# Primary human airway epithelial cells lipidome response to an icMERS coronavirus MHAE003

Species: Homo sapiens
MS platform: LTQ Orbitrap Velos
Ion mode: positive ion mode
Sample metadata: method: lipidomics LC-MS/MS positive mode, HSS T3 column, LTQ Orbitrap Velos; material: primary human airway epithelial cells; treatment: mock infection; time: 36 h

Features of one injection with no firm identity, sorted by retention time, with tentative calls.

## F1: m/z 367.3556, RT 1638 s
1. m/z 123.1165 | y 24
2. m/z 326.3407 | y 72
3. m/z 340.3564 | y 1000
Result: The ion is C24H47O2+. A better scan would help confirm this. Some main peaks are unassigned, so the spectrum may be mixed.

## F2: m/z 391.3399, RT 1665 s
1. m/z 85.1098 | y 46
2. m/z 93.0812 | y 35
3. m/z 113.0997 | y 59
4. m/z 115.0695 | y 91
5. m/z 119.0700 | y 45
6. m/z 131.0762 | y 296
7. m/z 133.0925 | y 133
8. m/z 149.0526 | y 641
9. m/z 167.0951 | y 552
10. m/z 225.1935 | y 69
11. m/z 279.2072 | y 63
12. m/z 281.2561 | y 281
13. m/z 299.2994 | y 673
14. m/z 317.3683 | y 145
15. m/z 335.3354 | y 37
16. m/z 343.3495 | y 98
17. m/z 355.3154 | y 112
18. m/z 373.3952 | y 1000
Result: The ion is C22H47O5+. A better scan would help confirm this. Some main peaks are unassigned, so the spectrum may be mixed.

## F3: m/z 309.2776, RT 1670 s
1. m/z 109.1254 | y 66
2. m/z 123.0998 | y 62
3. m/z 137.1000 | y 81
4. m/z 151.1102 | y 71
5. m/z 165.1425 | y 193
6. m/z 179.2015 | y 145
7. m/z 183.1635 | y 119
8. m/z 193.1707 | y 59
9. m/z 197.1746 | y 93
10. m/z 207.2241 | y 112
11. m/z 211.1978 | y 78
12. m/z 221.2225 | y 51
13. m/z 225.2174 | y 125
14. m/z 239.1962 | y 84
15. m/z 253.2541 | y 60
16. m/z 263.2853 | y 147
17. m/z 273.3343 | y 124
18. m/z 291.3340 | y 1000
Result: Tentative composition C20H37O2+. Some main peaks are unassigned, so the spectrum may be mixed.

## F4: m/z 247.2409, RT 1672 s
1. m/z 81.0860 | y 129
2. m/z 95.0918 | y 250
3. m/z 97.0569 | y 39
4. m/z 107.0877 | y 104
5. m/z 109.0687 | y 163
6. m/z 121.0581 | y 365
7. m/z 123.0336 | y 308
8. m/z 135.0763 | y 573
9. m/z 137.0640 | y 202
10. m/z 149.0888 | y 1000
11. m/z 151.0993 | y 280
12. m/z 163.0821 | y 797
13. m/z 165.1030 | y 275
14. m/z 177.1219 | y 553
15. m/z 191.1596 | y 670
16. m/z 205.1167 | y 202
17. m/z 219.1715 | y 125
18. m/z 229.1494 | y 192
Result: The ion is C18H31+. A better scan would help confirm this. Some main peaks are unassigned, so the spectrum may be mixed.

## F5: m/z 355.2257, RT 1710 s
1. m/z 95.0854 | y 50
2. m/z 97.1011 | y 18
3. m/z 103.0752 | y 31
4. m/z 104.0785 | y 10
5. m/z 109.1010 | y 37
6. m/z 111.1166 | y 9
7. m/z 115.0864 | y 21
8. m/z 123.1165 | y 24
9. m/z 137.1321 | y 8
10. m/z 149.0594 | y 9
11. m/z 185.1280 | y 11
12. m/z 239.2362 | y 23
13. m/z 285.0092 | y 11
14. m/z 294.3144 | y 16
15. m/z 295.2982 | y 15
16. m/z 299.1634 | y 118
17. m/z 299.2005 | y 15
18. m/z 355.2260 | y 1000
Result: Tentative composition C23H31O3+.
Peaks: 355.2260 = C23H31O3+ precursor | 299.2005 = C20H27O2+ loss of C3H4O | 299.1634 = C19H23O3+ loss of C4H8 | 149.0594 = C9H9O2+ | 137.1321 = C10H17+ | 123.1165 = C9H15+ | 111.1166 = C8H15+ | 109.1010 = C8H13+ | 103.0752 = C5H11O2+ | 97.1011 = C7H13+ | 95.0854 = C7H11+

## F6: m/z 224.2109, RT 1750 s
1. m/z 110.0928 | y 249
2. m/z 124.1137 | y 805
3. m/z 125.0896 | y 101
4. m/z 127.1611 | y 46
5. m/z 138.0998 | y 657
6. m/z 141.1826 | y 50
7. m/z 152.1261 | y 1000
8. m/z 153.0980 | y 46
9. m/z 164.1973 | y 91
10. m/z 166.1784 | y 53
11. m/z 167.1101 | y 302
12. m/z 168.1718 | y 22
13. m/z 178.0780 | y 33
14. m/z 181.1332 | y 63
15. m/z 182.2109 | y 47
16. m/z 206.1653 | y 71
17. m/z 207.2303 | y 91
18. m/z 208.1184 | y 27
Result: The ion is C13H26N3+. A better scan would help confirm this. Some main peaks are unassigned, so the spectrum may be mixed.

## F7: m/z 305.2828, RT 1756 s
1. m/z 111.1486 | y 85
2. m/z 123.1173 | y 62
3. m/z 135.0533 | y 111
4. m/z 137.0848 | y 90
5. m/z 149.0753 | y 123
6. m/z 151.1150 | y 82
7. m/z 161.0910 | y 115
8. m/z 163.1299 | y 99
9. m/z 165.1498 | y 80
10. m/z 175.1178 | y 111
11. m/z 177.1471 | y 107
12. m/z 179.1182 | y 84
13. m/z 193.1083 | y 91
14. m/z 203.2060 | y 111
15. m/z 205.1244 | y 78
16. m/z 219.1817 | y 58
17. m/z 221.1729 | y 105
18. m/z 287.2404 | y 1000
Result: The ion is C21H37O+. A better scan would help confirm this. Some main peaks are unassigned, so the spectrum may be mixed.

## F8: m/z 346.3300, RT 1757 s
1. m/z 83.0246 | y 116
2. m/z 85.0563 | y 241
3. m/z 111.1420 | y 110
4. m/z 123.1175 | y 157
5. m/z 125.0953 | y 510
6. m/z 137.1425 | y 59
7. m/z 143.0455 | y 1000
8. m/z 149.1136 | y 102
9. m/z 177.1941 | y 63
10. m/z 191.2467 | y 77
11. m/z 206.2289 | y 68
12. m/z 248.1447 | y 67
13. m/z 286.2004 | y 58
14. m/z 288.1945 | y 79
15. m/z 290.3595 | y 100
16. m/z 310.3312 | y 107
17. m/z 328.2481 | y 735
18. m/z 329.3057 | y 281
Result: Tentative composition C20H44NO3+. Some main peaks are unassigned, so the spectrum may be mixed.

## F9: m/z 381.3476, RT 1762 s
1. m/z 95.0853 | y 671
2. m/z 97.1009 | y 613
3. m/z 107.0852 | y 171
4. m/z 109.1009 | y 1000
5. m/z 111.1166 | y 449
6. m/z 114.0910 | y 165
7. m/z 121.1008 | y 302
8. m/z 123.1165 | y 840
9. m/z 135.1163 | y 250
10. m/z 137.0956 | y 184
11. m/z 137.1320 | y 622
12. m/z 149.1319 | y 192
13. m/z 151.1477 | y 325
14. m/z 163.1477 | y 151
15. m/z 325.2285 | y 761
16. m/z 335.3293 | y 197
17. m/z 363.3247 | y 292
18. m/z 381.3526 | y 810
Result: By mass alone: 163.1477 C12H19+, 151.1477 C11H19+, 149.1319 C11H17+, 137.1320 C10H17+, 135.1163 C10H15+, 123.1165 C9H15+, 121.1008 C9H13+, 111.1166 C8H15+, 109.1009 C8H13+, 107.0852 C8H11+, 97.1009 C7H13+, 95.0853 C7H11+.

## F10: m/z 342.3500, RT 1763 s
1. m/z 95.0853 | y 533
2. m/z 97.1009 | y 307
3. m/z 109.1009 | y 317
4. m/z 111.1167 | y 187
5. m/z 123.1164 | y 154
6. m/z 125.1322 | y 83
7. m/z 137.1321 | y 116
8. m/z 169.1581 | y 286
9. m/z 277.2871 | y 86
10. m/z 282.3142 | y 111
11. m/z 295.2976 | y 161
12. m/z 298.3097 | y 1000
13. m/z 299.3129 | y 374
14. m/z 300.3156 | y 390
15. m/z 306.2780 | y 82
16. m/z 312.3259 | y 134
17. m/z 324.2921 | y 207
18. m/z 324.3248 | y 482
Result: By mass alone: 137.1321 C10H17+, 125.1322 C9H17+, 123.1164 C9H15+, 111.1167 C8H15+, 109.1009 C8H13+, 97.1009 C7H13+, 95.0853 C7H11+.

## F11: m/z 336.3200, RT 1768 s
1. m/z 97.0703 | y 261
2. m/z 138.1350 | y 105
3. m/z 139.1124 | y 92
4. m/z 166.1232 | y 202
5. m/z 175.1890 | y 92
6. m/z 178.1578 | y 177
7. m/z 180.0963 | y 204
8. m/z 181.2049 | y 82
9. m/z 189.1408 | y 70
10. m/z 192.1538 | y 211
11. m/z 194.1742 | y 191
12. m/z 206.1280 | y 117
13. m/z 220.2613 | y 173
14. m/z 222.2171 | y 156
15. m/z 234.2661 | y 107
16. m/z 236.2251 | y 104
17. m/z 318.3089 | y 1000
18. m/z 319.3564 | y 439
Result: Precursor loses H2O to 318.3089.

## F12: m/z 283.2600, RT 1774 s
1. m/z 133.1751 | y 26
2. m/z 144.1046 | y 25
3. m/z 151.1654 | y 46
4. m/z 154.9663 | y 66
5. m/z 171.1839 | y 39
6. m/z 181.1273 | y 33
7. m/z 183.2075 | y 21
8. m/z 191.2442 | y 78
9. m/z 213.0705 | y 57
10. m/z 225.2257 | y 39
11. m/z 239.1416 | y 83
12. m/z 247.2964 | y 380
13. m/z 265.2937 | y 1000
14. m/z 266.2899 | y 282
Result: Tentative composition C18H35O2+. A better scan would help confirm this. Some main peaks are unassigned, so the spectrum may be mixed.

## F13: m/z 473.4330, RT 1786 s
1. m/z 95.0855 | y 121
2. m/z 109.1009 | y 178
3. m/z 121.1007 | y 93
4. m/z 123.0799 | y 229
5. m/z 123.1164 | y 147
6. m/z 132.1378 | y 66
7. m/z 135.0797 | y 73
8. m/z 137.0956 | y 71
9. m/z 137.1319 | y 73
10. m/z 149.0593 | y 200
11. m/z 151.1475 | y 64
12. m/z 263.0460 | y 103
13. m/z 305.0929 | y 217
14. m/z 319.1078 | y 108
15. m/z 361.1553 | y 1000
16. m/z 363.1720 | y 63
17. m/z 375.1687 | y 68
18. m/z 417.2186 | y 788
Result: By mass alone: 151.1475 C11H19+, 137.1319 C10H17+, 132.1378 C7H18NO+, 123.1164 C9H15+, 121.1007 C9H13+, 109.1009 C8H13+, 95.0855 C7H11+.

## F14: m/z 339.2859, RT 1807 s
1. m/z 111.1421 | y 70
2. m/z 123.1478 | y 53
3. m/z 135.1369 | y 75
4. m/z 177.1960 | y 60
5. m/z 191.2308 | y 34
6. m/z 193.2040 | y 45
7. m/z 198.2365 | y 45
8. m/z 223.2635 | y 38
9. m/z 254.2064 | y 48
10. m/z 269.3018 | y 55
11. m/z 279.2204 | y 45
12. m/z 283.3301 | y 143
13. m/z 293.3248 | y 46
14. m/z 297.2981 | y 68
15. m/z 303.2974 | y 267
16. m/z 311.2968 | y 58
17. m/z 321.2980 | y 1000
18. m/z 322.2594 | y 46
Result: Tentative composition C19H40NaO3+. This ion alone may not settle the call. Some main peaks are unassigned, so the spectrum may be mixed.

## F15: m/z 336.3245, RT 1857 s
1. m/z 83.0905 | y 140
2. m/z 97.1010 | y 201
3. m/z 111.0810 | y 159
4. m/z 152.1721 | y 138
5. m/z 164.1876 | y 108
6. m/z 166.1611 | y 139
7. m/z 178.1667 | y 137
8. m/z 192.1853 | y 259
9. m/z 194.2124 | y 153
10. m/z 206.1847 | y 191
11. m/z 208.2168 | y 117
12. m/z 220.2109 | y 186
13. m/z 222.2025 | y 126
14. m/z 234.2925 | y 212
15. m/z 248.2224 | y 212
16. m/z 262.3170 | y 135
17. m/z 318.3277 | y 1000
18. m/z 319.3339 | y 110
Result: By mass alone: 111.0810 C7H11O+, 97.1010 C7H13+.
